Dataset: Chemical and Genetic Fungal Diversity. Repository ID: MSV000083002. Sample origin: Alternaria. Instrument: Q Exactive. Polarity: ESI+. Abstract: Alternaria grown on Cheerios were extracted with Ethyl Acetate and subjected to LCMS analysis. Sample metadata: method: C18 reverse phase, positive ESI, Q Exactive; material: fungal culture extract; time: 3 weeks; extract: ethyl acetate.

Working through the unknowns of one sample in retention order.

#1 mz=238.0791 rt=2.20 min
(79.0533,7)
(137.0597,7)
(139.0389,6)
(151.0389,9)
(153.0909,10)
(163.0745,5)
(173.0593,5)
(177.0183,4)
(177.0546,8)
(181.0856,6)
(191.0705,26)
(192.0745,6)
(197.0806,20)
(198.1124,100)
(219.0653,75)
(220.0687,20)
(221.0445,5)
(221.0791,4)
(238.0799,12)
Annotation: Likely formula C12H12O5 ([M+H]+, ion C12H13O5+). The selected precursor is its M+1 isotope peak.

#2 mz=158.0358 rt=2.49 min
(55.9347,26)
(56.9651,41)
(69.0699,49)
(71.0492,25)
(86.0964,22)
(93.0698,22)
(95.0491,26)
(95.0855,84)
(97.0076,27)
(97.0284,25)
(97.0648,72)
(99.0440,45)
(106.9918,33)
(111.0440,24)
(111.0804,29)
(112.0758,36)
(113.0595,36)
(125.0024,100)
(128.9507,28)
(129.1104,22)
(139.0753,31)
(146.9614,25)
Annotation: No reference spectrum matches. No formula scored well. Small ions: 97.0648 C6H9O+, 97.0284 C5H5O2+, 95.0491 C6H7O+, 93.0698 C7H9+, 71.0492 C4H7O+, 69.0699 C5H9+.

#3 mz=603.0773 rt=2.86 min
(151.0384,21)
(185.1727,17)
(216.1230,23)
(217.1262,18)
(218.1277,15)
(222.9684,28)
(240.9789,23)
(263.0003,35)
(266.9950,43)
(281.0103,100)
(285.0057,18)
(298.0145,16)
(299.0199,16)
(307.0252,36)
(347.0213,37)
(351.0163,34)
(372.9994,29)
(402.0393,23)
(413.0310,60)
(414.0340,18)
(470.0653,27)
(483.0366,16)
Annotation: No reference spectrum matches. No formula scored well. Small ions: 151.0384 C8H7O3+.
